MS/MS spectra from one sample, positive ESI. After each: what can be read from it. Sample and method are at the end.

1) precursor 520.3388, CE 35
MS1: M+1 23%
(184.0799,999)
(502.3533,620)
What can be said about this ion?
Ion formula C26H51NO7P+; adduct and structure open. This scan alone may not settle the call. It comes off at 80.8 min.

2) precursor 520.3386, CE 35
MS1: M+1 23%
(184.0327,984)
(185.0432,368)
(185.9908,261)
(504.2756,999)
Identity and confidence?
Ion formula C26H51NO7P+; adduct and structure open. This scan alone may not settle the call. It comes off at 80.3 min.

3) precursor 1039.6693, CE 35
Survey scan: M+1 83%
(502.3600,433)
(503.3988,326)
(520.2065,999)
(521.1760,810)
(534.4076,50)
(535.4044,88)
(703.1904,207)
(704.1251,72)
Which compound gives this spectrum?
Ion formula probably C52H101N2O14P2+. Another ion of the same compound would help confirm this. Much of the strong signal is not assigned to this ion. It comes off at 80.5 min.

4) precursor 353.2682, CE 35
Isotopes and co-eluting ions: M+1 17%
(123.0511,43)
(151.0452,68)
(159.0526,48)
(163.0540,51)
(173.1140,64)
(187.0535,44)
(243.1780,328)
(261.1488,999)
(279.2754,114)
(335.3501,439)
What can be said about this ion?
Ion formula C21H37O4+; adduct and structure open. This scan alone may not settle the call. Much of the strong signal is not assigned to this ion. It comes off at 80.9 min.

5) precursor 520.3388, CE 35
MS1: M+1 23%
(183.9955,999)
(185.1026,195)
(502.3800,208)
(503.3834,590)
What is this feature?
Ion formula C26H51NO7P+; adduct and structure open. This scan alone may not settle the call. It comes off at 80.8 min.

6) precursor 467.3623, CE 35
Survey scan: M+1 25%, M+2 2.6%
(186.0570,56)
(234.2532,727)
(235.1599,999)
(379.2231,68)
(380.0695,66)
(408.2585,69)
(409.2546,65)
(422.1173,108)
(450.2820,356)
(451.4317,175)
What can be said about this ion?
Ion formula probably C30H47N2O2+. This scan alone may not settle the call. Much of the strong signal is not assigned to this ion. It comes off at 80.4 min.

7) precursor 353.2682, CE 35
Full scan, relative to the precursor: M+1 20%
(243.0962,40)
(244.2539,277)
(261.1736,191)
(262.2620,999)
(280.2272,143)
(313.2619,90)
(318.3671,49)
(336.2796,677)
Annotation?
Ion formula C21H37O4+; adduct and structure open. This scan alone may not settle the call. Much of the strong signal is not assigned to this ion. It comes off at 81.0 min.

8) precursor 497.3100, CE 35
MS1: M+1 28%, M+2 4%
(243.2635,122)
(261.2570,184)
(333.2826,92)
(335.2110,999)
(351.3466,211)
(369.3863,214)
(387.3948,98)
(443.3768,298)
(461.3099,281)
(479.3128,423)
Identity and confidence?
Ion formula probably C27H45O8+. This scan alone may not settle the call. Much of the strong signal is not assigned to this ion. It comes off at 80.8 min.

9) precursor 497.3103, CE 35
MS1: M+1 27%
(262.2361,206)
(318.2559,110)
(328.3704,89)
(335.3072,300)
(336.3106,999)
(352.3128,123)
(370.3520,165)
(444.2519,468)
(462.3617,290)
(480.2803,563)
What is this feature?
Ion formula probably C27H45O8+. This scan alone may not settle the call. Much of the strong signal is not assigned to this ion. It comes off at 81.0 min.

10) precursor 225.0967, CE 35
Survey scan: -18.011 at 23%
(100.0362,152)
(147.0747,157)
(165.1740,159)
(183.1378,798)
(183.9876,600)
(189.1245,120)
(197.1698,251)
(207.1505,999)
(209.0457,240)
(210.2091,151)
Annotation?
No confident match or formula. It comes off at 80.5 min.

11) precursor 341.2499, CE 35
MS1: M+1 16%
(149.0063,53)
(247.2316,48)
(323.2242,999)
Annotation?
Ion formula probably C20H37O2S+. This scan alone may not settle the call. Much of the strong signal is not assigned to this ion. It comes off at 80.3 min.

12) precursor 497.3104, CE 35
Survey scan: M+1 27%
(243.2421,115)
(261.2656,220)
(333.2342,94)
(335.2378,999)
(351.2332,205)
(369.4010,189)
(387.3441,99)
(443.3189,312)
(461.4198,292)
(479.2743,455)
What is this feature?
Ion formula probably C27H45O8+. This scan alone may not settle the call. Much of the strong signal is not assigned to this ion. It comes off at 80.9 min.

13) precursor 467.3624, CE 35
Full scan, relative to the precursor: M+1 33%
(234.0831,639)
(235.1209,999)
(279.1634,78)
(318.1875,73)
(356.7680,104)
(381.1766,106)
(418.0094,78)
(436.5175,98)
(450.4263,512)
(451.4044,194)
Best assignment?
Ion formula probably C30H47N2O2+. This scan alone may not settle the call. Much of the strong signal is not assigned to this ion. It comes off at 80.3 min.

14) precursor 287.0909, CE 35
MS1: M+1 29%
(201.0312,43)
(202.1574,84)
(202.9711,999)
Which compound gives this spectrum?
Ion formula C16H15O5+; adduct and structure open. This scan alone may not settle the call. Much of the strong signal is not assigned to this ion. It comes off at 80.3 min.

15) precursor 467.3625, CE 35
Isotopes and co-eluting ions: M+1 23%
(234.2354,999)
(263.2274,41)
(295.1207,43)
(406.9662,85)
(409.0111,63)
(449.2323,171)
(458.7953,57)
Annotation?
Ion formula probably C30H47N2O2+. This scan alone may not settle the call. It comes off at 80.3 min.

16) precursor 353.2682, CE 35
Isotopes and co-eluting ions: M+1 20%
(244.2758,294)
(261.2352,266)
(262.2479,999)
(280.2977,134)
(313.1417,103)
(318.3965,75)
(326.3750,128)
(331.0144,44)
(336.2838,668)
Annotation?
Ion formula C21H37O4+; adduct and structure open. This scan alone may not settle the call. Much of the strong signal is not assigned to this ion. It comes off at 81.0 min.

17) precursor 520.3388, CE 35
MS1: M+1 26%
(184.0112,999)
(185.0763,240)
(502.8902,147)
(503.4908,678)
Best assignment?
Ion formula C26H51NO7P+; adduct and structure open. This scan alone may not settle the call. Much of the strong signal is not assigned to this ion. It comes off at 80.8 min.

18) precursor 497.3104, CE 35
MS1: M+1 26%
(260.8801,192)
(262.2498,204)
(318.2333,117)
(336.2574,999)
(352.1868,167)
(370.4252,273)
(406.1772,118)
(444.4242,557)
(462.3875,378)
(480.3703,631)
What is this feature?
Ion formula probably C27H45O8+. This scan alone may not settle the call. Much of the strong signal is not assigned to this ion. It comes off at 81.0 min.

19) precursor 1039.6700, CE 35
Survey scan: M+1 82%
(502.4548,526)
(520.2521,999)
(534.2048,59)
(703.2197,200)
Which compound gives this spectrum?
Ion formula probably C52H101N2O14P2+. Another ion of the same compound would help confirm this. Much of the strong signal is not assigned to this ion. It comes off at 80.4 min.

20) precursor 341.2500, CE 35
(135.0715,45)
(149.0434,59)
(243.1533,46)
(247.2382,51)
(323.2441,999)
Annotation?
Ion formula probably C20H37O2S+. This scan alone may not settle the call. It comes off at 80.4 min.

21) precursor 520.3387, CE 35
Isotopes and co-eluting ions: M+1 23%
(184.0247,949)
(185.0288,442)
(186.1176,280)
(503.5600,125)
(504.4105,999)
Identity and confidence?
Ion formula C26H51NO7P+; adduct and structure open. This scan alone may not settle the call. Much of the strong signal is not assigned to this ion. It comes off at 80.3 min.

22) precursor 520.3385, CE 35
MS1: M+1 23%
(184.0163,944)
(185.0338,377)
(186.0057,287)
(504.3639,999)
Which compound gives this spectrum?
Ion formula C26H51NO7P+; adduct and structure open. This scan alone may not settle the call. Much of the strong signal is not assigned to this ion. It comes off at 80.4 min.

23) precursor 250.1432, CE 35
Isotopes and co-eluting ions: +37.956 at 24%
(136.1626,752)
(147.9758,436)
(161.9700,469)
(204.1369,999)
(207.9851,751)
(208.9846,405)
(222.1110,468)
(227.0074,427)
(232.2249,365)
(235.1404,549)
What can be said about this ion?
Losses from the precursor: C2H4 to 222.1110, CH2O2 to 204.1369. It comes off at 80.7 min.

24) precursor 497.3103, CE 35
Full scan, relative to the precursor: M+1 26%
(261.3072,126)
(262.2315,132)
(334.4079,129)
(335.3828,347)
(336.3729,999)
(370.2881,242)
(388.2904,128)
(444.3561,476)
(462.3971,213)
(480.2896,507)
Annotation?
Ion formula probably C27H45O8+. This scan alone may not settle the call. Much of the strong signal is not assigned to this ion. It comes off at 81.0 min.

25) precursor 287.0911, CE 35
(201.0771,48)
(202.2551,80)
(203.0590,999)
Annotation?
Ion formula C16H15O5+; adduct and structure open. This scan alone may not settle the call. Much of the strong signal is not assigned to this ion. It comes off at 80.4 min.

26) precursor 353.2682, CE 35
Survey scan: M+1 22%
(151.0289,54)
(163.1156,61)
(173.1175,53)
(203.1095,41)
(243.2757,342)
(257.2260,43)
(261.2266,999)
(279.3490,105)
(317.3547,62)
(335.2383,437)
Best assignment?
Ion formula C21H37O4+; adduct and structure open. This scan alone may not settle the call. Much of the strong signal is not assigned to this ion. It comes off at 80.9 min.

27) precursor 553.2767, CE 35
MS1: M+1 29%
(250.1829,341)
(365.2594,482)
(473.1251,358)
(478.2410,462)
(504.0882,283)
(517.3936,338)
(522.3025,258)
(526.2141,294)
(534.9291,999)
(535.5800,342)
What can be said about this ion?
Ion formula probably C27H46KO9+. Another ion of the same compound would help confirm this. Much of the strong signal is not assigned to this ion. It comes off at 81.0 min.

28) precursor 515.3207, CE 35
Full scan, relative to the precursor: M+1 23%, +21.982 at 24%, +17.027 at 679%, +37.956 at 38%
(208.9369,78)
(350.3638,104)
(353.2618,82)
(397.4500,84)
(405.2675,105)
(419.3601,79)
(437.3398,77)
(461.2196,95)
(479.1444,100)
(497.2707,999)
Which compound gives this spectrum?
Ion formula probably C27H47O9+. Another ion of the same compound would help confirm this. Much of the strong signal is not assigned to this ion. It comes off at 81.0 min.

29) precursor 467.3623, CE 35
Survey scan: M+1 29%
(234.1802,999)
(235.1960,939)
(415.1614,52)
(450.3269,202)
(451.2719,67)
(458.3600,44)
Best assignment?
Ion formula probably C30H47N2O2+. This scan alone may not settle the call. Much of the strong signal is not assigned to this ion. It comes off at 80.4 min.

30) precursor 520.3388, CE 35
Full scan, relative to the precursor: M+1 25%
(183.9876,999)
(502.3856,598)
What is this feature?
Ion formula C26H51NO7P+; adduct and structure open. This scan alone may not settle the call. It comes off at 80.7 min.

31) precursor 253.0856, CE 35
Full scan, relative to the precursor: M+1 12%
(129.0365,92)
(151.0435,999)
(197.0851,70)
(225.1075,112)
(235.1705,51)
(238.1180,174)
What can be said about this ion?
Ion formula probably C16H13O3+. This scan alone may not settle the call. Much of the strong signal is not assigned to this ion. It comes off at 80.3 min.

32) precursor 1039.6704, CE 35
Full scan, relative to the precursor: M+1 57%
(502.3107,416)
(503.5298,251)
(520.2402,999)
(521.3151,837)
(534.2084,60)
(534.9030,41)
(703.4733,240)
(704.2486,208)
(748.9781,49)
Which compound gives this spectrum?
Ion formula probably C52H101N2O14P2+. Another ion of the same compound would help confirm this. Much of the strong signal is not assigned to this ion. It comes off at 80.5 min.

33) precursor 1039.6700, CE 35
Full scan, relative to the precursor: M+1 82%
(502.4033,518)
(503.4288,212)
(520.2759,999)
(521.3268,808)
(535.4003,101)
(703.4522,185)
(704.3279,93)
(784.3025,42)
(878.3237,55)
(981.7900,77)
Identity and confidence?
Ion formula probably C52H101N2O14P2+. Another ion of the same compound would help confirm this. Much of the strong signal is not assigned to this ion. It comes off at 80.4 min.

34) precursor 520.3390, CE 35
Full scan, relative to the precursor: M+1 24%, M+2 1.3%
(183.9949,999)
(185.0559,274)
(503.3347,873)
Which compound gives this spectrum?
Ion formula C26H51NO7P+; adduct and structure open. This scan alone may not settle the call. It comes off at 80.9 min.

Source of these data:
Listed for the study as a whole: Petroselinum crispum, blank sample
Acquired on: LTQ-FT (Thermo Fisher Scientific)
This injection: tissue: shoot; treatment: greenhouse grown, 34S labeled; organism: Petroselinum crispum; cultivar: Paramount
Project: LC-MS analysis of parsley
Repository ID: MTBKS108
